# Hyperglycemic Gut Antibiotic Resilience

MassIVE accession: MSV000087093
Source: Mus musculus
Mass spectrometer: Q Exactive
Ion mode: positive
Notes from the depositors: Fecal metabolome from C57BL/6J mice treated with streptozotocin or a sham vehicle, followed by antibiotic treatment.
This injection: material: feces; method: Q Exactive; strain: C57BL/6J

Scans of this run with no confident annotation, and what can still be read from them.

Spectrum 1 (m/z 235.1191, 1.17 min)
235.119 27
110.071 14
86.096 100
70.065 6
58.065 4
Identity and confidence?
Likely Cyclo(his-pro), O=C1C(Cc2cnc[nH]2)N=C(O)C2CCCN12 (C11H14N4O2, [M+H]+). Class: Carboxylic acids and derivatives. Confidence 0.83.
Candidates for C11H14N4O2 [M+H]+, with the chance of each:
  Cyclo(his-pro), O=C1C(Cc2cnc[nH]2)N=C(O)C2CCCN12: 0.83
  O=C1NC(Cc2ncc[nH]2)C(=O)N2CCCC12: 0.04
  not listed: 0.13
Peak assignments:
  235.119: precursor
  110.071: C5H8N3+ histidine immonium
  86.096: C5H12N+ (loss of C6H3N3O2)
  70.065: C4H8N+ pyrrolinium (proline/pyrrolidine immonium)

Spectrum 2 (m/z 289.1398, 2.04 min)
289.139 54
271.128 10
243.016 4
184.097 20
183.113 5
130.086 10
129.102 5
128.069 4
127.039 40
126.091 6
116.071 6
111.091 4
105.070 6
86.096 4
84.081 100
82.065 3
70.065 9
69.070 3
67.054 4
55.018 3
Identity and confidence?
Likely formula C12H20N2O6 ([M+H]+, ion C12H21N2O6+). Class: Carboxylic acids and derivatives. Confidence 0.70.
Candidates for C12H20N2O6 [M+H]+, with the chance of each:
  NCCCCC(NC(=O)CCCC(=O)C(=O)O)C(=O)O (in silico): 0.09
  CC(=O)NCCCC(NC(=O)CCCC(=O)O)C(=O)O (in silico): 0.03
  not listed: 0.88
Peak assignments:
  289.139: precursor
  271.128: C12H19N2O5+ (loss of H2O)
  184.097: C9H14NO3+ (loss of C3H7NO3)
  183.113: C9H15N2O2+ (loss of C3H6O4)
  130.086: C6H12NO2+ (loss of C6H9NO4)
  129.102: C6H13N2O+ (loss of C6H8O5)
  127.039: C6H7O3+ (loss of C6H14N2O3)
  126.091: C7H12NO+ (loss of C5H9NO5)
  116.071: C5H10NO2+ (loss of C7H11NO4)
  105.070: C8H9+ (loss of C4H12N2O6)
  84.081: C5H10N+
  70.065: C4H8N+

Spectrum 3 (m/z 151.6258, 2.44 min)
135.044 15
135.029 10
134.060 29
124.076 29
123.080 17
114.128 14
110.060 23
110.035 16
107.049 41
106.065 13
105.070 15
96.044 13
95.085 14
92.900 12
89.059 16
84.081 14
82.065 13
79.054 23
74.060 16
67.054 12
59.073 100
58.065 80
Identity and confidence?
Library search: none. No formula scored well.

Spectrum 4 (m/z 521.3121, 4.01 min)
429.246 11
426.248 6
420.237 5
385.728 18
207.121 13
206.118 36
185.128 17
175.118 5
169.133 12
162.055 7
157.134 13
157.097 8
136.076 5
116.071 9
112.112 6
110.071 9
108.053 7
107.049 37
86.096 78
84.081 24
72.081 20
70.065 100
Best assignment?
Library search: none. No formula scored well. By mass alone: 116.071 C5H10NO2+, 112.112 C7H14N+, 110.071 C5H8N3+, 86.096 C5H12N+, 84.081 C5H10N+, 72.081 C4H10N+, 70.065 C4H8N+.

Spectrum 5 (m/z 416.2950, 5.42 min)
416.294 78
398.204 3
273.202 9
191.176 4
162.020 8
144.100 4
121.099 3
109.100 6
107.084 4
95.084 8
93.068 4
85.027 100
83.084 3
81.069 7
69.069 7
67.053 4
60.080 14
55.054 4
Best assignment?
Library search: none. No formula scored well. By mass alone: 69.069 C5H9+, 60.080 C3H10N+.

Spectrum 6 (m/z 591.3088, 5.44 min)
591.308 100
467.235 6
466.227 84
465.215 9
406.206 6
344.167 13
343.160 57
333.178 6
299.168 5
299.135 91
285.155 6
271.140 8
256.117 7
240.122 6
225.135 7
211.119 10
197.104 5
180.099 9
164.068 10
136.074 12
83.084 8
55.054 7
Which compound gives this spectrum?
Ion formula probably C33H41N4O6+. What was isolated is the M+2 isotope of that ion. Confidence 0.62.

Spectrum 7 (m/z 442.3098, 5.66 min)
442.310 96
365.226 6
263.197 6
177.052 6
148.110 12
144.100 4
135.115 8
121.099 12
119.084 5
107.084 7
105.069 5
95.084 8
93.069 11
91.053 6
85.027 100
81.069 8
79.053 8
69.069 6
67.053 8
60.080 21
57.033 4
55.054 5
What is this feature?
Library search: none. No formula scored well. By mass alone: 69.069 C5H9+, 60.080 C3H10N+, 55.054 C4H7+.

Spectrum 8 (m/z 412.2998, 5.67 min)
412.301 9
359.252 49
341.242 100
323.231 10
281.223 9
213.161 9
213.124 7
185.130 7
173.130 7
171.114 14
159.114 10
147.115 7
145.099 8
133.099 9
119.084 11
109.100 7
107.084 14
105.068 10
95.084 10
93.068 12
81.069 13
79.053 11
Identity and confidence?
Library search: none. No formula scored well.

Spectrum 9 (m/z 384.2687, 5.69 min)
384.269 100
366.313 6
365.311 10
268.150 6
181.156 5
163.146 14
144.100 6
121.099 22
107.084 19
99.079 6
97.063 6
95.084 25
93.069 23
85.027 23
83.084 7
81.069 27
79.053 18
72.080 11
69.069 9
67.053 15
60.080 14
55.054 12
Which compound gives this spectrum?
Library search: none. No formula scored well. By mass alone: 69.069 C5H9+, 60.080 C3H10N+, 55.054 C4H7+.

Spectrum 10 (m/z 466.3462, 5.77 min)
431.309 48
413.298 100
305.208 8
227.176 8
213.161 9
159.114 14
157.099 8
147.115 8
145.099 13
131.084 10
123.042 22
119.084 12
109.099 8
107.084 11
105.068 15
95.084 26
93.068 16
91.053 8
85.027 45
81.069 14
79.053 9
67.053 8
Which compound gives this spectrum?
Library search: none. No formula scored well. Losses from the precursor: H2O + NH3 to 431.309. By mass alone: 67.053 C5H7+.

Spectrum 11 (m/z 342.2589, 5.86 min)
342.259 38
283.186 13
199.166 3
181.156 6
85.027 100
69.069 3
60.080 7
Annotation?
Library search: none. No formula scored well. Losses from the precursor: C3H9N to 283.186. By mass alone: 60.080 C3H10N+.

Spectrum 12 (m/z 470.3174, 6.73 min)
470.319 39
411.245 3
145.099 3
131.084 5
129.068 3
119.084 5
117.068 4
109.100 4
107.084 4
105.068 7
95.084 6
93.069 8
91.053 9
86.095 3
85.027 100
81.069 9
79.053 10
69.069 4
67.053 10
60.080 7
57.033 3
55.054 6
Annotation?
Ion formula probably C22H47NO7P+. What was isolated is the M+2 isotope of that ion.

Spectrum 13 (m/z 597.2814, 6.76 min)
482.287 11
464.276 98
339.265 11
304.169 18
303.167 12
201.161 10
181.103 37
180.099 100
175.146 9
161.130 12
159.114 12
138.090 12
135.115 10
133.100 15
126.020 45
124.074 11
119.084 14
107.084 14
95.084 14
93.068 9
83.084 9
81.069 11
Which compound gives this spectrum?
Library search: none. No formula scored well.

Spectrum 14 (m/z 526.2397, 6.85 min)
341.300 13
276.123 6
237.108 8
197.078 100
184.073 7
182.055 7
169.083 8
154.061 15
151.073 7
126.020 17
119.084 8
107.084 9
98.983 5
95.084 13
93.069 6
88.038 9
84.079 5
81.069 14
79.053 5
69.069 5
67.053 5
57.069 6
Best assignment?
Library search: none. No formula scored well. By mass alone: 154.061 C6H8N3O2+, 67.053 C5H7+, 57.069 C4H9+.

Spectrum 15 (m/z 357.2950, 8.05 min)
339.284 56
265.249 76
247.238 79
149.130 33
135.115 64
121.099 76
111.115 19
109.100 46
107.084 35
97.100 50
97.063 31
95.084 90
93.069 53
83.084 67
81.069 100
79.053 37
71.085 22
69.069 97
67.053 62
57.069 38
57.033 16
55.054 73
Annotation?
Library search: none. No formula scored well. Losses from the precursor: H2O to 339.284. By mass alone: 71.085 C5H11+, 69.069 C5H9+, 67.053 C5H7+, 57.069 C4H9+, 57.033 C3H5O+, 55.054 C4H7+.

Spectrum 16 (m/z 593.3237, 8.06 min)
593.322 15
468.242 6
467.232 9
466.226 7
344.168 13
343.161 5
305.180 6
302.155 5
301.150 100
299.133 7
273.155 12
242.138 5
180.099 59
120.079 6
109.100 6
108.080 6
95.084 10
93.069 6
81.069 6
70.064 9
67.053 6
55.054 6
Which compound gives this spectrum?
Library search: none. No formula scored well. By mass alone: 70.064 C4H8N+, 55.054 C4H7+.

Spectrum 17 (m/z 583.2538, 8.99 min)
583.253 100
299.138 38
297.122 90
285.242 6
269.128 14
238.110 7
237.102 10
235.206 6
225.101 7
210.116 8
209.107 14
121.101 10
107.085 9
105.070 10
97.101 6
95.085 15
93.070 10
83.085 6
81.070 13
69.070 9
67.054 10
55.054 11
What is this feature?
Ion formula probably C33H35N4O6+. Confidence 0.59.
Peak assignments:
  583.253: precursor
  299.138: C17H19N2O3+
  297.122: C17H17N2O3+
  269.128: C16H17N2O2+
  237.102: C15H13N2O+
  225.101: C14H13N2O+
  209.107: C14H13N2+
  121.101: C9H13+
  107.085: C8H11+
  105.070: C8H9+
  97.101: C7H13+
  95.085: C7H11+
  93.070: C7H9+
  83.085: C6H11+
  81.070: C6H9+
  69.070: C5H9+
  67.054: C5H7+
  55.054: C4H7+
